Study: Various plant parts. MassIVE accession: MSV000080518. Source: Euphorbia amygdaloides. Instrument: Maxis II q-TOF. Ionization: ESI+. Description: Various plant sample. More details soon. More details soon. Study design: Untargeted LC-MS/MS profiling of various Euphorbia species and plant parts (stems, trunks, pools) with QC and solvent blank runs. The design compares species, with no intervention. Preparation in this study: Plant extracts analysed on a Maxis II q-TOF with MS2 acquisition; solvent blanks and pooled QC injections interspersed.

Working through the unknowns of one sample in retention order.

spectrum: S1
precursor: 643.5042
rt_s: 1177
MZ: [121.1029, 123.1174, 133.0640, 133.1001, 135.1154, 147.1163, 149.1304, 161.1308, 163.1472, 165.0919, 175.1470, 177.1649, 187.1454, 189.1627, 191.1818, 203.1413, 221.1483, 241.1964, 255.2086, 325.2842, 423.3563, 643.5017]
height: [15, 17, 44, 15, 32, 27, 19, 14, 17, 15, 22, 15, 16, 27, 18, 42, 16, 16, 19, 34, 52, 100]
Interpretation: Tentative composition C39H67N2O5+.
Peaks: 133.0640 = C9H9O+ | 135.1154 = C10H15+ | 147.1163 = C11H15+ | 163.1472 = C12H19+ | 175.1470 = C13H19+ | 189.1627 = C14H21+ | 203.1413 = C14H19O+ | 221.1483 = C9H21N2O4+ | 255.2086 = C19H27+ | 325.2842 = C19H37N2O2+ | 423.3563 = C25H47N2O3+ | 643.5017 = C39H67N2O5+ precursor
Ranked candidates for C39H63NO5 [M+NH4]+: C=C(C)C1CCC2(C(=O)NC(CC(C)C)C(=O)OC)CCC3(C)C(CCC4C5(C)CCC(OC(C)=O)C(C)(C)C5CCC43C)C12 0.20 | C=C(C)C1CCC2(C(=O)NCCCCCC(=O)OC)CCC3(C)C(CCC4C5(C)CCC(OC(C)=O)C(C)(C)C5CCC43C)C12 0.04 | C=C(C)C1CCC2(C(=O)NCCCCCCC(=O)O)CCC3(C)C(CCC4C5(C)CCC(OC(C)=O)C(C)(C)C5CCC43C)C12 0.04 | none of these 0.72

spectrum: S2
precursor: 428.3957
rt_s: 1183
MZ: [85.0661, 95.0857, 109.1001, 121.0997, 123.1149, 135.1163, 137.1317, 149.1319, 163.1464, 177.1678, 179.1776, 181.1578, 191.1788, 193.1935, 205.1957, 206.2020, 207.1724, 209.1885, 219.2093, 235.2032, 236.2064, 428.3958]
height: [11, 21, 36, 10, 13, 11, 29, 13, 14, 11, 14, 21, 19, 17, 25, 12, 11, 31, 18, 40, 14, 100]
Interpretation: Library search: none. No confident formula. Fragments with one fitting formula: 149.1319 C11H17+, 137.1317 C10H17+, 135.1163 C10H15+, 109.1001 C8H13+, 95.0857 C7H11+.

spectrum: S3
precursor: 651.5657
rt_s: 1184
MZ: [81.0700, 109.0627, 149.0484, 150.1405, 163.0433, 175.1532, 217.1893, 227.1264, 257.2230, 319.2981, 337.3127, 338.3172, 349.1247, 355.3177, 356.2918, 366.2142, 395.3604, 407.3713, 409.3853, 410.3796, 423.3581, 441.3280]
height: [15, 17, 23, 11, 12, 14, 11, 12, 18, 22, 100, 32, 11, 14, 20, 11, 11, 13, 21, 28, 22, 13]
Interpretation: The ion is C39H75N2O5+. Another ion of the same compound would help confirm this.

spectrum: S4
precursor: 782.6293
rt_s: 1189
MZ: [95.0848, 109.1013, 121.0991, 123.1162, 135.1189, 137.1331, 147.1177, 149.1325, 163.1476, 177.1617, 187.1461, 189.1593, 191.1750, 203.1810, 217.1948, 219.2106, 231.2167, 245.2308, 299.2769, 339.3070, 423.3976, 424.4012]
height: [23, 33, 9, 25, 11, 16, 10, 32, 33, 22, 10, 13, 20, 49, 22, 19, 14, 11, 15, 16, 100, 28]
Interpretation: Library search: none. No confident formula. Fragments with one fitting formula: 163.1476 C12H19+, 123.1162 C9H15+, 109.1013 C8H13+, 95.0848 C7H11+.

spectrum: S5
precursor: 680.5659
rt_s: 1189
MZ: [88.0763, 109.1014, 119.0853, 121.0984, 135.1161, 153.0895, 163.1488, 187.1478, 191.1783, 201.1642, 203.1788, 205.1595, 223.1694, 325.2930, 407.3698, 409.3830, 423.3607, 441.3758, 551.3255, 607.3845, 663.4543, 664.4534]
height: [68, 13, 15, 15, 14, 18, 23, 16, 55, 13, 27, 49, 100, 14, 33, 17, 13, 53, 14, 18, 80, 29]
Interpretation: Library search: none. No confident formula. Fragments with one fitting formula: 135.1161 C10H15+, 119.0853 C9H11+.

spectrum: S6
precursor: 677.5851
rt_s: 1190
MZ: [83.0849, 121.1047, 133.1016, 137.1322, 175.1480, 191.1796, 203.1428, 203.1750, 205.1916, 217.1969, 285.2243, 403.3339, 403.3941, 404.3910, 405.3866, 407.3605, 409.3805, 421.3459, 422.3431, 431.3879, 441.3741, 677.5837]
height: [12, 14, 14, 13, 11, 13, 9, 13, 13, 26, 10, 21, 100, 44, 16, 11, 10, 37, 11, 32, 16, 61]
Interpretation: Tentative composition C46H77O3+.

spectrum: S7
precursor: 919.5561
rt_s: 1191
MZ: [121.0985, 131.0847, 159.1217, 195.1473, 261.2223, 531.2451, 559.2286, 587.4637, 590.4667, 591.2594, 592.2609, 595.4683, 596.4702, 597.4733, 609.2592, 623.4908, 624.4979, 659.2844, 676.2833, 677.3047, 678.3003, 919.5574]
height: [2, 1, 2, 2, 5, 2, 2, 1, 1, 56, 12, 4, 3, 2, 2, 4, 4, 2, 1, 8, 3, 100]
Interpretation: Tentative composition C55H75N4O8+.
Peaks: 591.2594 = C35H35N4O5+ | 677.3047 = C42H45O8+ | 678.3003 = C41H44NO8+ | 919.5574 = C55H75N4O8+ precursor

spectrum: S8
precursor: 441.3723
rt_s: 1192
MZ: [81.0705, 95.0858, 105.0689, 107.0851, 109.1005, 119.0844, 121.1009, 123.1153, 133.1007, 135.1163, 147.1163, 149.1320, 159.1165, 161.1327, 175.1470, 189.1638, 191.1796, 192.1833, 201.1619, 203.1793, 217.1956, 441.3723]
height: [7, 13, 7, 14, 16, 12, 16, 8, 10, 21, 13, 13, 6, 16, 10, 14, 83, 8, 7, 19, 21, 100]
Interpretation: The ion is C30H49O2+.

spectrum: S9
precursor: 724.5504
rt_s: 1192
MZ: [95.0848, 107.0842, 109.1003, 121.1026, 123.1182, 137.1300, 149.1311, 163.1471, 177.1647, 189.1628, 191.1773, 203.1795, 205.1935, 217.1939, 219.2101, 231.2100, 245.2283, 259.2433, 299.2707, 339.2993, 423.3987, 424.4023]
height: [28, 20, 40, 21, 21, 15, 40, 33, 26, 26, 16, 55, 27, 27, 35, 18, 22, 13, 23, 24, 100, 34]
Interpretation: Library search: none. No confident formula. Fragments with one fitting formula: 163.1471 C12H19+, 149.1311 C11H17+, 109.1003 C8H13+, 107.0842 C8H11+, 95.0848 C7H11+.

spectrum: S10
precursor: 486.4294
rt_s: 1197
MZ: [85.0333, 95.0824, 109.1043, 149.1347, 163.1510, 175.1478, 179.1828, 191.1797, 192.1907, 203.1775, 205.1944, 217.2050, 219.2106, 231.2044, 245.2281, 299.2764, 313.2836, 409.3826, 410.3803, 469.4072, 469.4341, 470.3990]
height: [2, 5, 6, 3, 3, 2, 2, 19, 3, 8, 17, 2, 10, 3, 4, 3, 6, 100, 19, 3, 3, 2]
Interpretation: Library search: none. Ranked ion formulas (unconfirmed): C32H56NO2+ (score 0.68, explains 40%). The first would be C32H55NO2 as [M+H]+. Assuming C32H56NO2+: peaks explained: 409.3826 C30H49+, 219.2106 C16H27+, 205.1944 C15H25+, 203.1775 C15H23+.
